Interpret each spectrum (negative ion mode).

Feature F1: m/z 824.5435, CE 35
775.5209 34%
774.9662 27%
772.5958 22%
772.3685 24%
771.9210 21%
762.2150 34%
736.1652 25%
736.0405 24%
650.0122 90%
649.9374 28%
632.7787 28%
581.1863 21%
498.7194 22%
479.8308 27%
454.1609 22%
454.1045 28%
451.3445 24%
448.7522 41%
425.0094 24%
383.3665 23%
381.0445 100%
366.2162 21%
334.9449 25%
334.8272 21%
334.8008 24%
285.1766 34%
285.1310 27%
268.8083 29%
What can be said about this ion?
Tentative composition C45H79NO10P-. Some main peaks are unassigned, so the spectrum may be mixed. RT = 78.5 min

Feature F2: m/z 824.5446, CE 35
764.5247 100% "C43H75NO8P- (loss of C2H4O2)"
764.3202 10%
690.1545 6%
676.7937 7%
663.0918 13%
656.6078 7%
656.5167 6% "C41H71NO3P-"
649.9902 30%
622.1508 7%
596.8159 8%
596.4503 6%
581.0216 6%
534.5281 7% "C35H68NO2-"
502.2694 27% "C25H43O8P-•"
500.2332 6%
480.4662 7%
480.2408 7%
453.7708 6%
428.7568 7%
428.7029 9%
426.2671 7%
381.0319 28%
380.9420 6%
363.9284 7%
343.4258 7%
327.3973 8%
315.7158 17%
282.0985 6% "C13H16NO6-"
Identity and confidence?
Tentatively the lipid PE 38:5 (C43H76NO8P, [M+CH3COO]-). (p = 0.57). RT = 80.4 min

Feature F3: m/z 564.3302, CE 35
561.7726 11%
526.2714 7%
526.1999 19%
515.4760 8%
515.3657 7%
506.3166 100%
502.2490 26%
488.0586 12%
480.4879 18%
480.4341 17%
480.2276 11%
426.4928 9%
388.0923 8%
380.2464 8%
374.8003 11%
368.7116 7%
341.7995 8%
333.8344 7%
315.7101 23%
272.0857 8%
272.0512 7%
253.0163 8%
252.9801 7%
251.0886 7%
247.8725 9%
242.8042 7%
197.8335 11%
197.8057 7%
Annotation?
Composition C27H51NO9P-; not identified further. A better scan would help confirm this. Some main peaks are unassigned, so the spectrum may be mixed. RT = 80.8 min

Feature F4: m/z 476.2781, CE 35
280.2366 19%
279.2331 100% "C18H31O2-"
What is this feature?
Ion C23H43NO7P-, likely [M-H]- of C23H44NO7P; structure open. (p = 0.99). RT = 79.8 min

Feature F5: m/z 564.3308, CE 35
505.3135 53%
504.3097 100% "C25H47NO7P- (loss of C2H4O2)"
What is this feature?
Tentative composition C27H51NO9P-. (p = 0.64). RT = 80.5 min

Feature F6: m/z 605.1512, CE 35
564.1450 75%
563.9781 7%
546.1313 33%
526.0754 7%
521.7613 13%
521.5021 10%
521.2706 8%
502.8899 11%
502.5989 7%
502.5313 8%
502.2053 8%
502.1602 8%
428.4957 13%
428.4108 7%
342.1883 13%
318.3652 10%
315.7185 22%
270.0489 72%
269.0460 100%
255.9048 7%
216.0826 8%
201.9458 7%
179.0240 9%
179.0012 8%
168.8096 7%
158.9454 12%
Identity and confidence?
Composition C28H29O15-; not identified further. RT = 77.1 min

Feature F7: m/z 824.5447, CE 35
764.5254 100% "C43H75NO8P- (loss of C2H4O2)"
729.6615 6%
690.5213 5% "C41H73NO5P-"
690.1368 5%
655.0871 10%
650.0020 23%
649.9153 5%
639.5512 7%
638.6833 7%
628.6758 6%
613.8588 11%
575.0543 6%
563.7763 7%
563.3392 5%
526.3109 7%
526.1657 11%
502.2780 14% "C21H45NO10P-"
480.3061 5%
461.7400 6%
381.0742 6% "C17H18O8P-"
381.0364 19%
381.0071 5%
338.0697 5%
327.9408 5%
318.7978 6%
315.7185 13%
310.9397 6%
226.9597 5% "C4H4O9P-"
Identity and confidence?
Tentatively the lipid PE O-38:6;O (C43H76NO8P, [M+CH3COO]-). (p = 0.57). RT = 79.5 min

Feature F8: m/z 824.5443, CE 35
819.7715 6%
764.5247 100% "C43H75NO8P- (loss of C2H4O2)"
750.3370 6%
749.5868 7%
749.4540 6%
637.4348 6%
637.1963 6%
608.6434 7%
559.3158 6%
559.0942 6%
552.3514 6%
525.7489 7%
525.6688 7%
507.0719 12%
502.2600 19%
477.2196 7%
477.0482 7%
458.3818 7%
458.2340 8%
424.3201 6% "C21H47NO5P-"
395.0008 6%
363.7682 7%
362.3750 6%
318.8146 6%
315.7100 7%
308.3003 7%
300.8830 8%
235.8649 6%
What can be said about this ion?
Probably PE O-38:6;O, C43H76NO8P, as [M+CH3COO]-. (p = 0.74). RT = 75.7 min

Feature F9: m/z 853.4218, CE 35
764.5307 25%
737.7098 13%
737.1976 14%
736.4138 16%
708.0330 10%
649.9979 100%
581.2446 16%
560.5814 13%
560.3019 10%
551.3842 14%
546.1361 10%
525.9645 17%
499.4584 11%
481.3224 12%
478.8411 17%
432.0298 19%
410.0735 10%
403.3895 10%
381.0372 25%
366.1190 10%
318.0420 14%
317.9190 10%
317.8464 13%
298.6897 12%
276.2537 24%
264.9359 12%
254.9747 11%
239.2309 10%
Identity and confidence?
Tentative composition C43H65O17-. A better scan would help confirm this. Some main peaks are unassigned, so the spectrum may be mixed. RT = 80.2 min

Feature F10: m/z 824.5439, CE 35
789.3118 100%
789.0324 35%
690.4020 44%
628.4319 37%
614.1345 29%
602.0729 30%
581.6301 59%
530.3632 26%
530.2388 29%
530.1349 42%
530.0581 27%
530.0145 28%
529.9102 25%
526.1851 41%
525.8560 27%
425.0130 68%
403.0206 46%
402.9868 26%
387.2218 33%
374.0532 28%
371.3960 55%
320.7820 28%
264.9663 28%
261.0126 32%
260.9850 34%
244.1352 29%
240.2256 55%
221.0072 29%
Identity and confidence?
Tentative composition C45H79NO10P-. Some main peaks are unassigned, so the spectrum may be mixed. RT = 77.6 min

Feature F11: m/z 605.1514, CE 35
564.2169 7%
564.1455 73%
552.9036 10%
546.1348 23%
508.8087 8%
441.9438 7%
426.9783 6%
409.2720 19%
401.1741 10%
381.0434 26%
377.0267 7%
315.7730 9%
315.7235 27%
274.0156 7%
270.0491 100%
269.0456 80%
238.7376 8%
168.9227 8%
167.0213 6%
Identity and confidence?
Tentative composition C28H29O15-. RT = 79.3 min

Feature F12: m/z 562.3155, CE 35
502.2938 100% "C25H45NO7P- (loss of C2H4O2)"
What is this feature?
Tentative composition C27H49NO9P-. A better scan would help confirm this. (p = 0.72). RT = 75.4 min

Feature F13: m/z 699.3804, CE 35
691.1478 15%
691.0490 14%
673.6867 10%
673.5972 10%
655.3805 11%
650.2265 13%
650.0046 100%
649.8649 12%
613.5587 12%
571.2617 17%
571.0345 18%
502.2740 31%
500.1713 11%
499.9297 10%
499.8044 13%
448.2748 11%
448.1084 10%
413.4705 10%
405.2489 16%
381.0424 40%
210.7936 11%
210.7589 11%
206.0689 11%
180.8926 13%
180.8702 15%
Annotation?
Tentative composition C32H59O16-. This ion alone may not settle the call. Some main peaks are unassigned, so the spectrum may be mixed. RT = 79.5 min

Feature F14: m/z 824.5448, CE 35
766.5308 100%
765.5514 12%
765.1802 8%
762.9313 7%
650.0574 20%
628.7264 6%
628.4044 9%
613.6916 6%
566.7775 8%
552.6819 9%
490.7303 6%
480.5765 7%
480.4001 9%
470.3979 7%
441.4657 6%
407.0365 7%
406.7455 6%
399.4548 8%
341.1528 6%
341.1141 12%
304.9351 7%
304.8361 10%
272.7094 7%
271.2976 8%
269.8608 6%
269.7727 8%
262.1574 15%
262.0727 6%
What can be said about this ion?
Tentative composition C45H79NO10P-. Some main peaks are unassigned, so the spectrum may be mixed. RT = 80.1 min

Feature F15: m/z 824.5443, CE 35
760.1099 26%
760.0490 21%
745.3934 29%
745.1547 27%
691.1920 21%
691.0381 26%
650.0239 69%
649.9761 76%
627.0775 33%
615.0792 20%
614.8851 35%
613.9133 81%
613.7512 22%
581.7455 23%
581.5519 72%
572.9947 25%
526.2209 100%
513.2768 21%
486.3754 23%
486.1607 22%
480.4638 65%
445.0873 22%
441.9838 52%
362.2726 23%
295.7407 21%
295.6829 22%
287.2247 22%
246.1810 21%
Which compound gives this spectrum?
Tentatively the lipid PC 36:5 (C44H78NO8P, [M+HCOO]-). Some main peaks are unassigned, so the spectrum may be mixed. RT = 76.7 min

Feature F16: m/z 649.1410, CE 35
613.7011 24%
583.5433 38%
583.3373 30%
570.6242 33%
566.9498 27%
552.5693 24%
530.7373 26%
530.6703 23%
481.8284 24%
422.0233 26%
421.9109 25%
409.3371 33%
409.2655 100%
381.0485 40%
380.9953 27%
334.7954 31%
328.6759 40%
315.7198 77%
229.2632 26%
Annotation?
Reads as inorganic or metal-containing ion. (p = 0.65). RT = 79.3 min

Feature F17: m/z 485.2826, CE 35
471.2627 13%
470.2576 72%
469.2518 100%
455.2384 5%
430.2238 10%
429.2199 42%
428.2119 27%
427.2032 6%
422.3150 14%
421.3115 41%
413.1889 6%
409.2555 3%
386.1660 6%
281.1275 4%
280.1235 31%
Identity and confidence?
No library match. Tentative formulas, best first: C29H42O4P- 0.59. If right, neutral C29H43O4P, [M-H]-. If C29H42O4P-: main product ions: 469.2518 C28H38O4P-, 429.2199 C25H34O4P-, 427.2032 C25H32O4P-, 413.1889 C24H30O4P-. Neutral losses: C4H8 to 429.2199. RT = 75.6 min

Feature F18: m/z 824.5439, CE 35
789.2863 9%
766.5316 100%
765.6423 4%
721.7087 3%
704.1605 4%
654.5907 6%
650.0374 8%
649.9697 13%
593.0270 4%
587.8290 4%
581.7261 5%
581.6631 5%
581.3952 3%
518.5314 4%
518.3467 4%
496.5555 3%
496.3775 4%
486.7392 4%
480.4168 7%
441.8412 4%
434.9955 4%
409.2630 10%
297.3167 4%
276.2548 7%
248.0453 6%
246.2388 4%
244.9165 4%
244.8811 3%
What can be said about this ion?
Tentative composition C45H79NO10P-. RT = 78.9 min

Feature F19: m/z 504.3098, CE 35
502.2657 3%
315.7120 4%
280.2364 41%
279.2331 100% "C18H31O2-"
What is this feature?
Tentative composition C25H47NO7P-. (p = 0.73). RT = 80.9 min.
Candidates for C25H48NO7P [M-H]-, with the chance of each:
CCCCCC=CCC=CCCCCCCCC(=O)OC(CO)COP(=O)(O)OCCN(C)C, p=0.38
something else, p=0.62

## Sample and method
Listed for the study as a whole: Petroselinum crispum, blank sample
MS platform: LTQ-FT (Thermo Fisher Scientific)
This injection: tissue: shoot; cultivar: Paramount; treatment: greenhouse grown, 34S labeled; organism: Petroselinum crispum
Study: LC-MS analysis of parsley
